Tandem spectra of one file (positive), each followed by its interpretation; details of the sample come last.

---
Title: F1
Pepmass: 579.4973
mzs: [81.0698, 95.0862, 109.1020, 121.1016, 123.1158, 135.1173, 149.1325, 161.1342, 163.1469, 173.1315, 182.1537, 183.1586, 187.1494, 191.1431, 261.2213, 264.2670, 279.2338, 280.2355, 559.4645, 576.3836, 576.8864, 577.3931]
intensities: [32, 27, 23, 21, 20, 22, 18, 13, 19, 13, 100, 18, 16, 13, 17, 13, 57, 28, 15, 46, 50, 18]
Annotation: Tentative composition C36H67O5+. Much of the strong signal is not assigned to this ion. RT 7.8 min.

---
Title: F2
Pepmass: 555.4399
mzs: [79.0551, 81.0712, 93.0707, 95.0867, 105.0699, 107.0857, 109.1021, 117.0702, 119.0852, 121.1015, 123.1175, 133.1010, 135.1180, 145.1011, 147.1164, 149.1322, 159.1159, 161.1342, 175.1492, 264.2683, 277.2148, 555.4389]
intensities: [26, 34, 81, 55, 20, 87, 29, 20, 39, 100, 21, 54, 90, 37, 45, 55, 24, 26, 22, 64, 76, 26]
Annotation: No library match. Ranked ion formulas (unconfirmed): C36H59O4+ (score 0.70, explains 91%). Assuming C36H59O4+: fragment formulas: 277.2148 C18H29O2+, 175.1492 C13H19+, 161.1342 C12H17+, 149.1322 C11H17+, 147.1164 C11H15+, 145.1011 C11H13+, 133.1010 C10H13+, 123.1175 C9H15+, 119.0852 C9H11+, 117.0702 C9H9+, 109.1021 C8H13+, 107.0857 C8H11+, 105.0699 C8H9+, 95.0867 C7H11+, 93.0707 C7H9+, 81.0712 C6H9+, 79.0551 C6H7+. RT 7.9 min.

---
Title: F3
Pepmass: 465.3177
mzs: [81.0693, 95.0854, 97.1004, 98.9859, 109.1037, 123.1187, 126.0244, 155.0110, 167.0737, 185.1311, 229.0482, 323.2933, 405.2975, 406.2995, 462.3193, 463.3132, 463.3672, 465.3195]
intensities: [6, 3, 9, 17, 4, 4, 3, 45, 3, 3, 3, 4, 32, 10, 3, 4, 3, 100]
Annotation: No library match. No formula scored well. Precursor loses C2H4O2 to 405.2975. By mass alone: 97.1004 C7H13+. RT 8.0 min.

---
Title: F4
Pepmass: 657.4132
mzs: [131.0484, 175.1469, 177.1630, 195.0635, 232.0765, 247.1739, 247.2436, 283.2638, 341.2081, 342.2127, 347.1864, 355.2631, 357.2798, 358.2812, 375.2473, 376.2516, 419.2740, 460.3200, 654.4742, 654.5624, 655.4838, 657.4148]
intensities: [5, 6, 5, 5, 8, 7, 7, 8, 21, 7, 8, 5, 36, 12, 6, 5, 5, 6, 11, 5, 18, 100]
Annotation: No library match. No formula scored well. RT 8.1 min.

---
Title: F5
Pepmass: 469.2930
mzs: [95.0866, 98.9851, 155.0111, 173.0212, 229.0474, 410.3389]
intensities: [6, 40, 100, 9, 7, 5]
annotation: ["C7H11+", "H4O4P+", "C3H8O5P+", "C3H10O6P+", "C6H14O7P+", null]
Annotation: C22H46O8P+; most likely C22H45O8P as [M+H]+. No structure assigned. Estimated probability 0.88. RT 8.1 min.

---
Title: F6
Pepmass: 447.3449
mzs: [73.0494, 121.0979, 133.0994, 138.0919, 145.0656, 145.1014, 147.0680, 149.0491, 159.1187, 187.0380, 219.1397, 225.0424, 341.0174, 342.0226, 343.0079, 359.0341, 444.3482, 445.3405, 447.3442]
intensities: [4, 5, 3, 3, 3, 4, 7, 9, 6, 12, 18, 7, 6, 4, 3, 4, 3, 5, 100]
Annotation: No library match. No formula scored well. By mass alone: 159.1187 C12H15+, 145.1014 C11H13+. RT 8.2 min.

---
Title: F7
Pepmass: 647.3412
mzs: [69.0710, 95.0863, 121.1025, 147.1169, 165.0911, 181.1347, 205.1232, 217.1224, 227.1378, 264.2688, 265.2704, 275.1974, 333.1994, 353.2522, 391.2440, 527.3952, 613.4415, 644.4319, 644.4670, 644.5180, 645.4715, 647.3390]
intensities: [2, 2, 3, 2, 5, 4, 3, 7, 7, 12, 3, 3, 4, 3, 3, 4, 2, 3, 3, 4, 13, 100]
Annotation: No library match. No formula scored well. By mass alone: 95.0863 C7H11+, 69.0710 C5H9+. RT 8.3 min.

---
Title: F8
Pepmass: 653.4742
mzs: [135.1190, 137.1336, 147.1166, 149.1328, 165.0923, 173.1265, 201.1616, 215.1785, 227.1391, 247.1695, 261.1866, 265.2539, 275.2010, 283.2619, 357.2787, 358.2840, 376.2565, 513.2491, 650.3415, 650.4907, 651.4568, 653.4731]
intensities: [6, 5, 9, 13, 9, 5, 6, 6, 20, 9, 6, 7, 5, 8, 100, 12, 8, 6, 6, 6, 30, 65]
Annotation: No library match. Ranked ion formulas (unconfirmed): C36H65N2O8+ (score 0.12, explains 82%). By mass alone: 149.1328 C11H17+, 137.1336 C10H17+. RT 8.4 min.
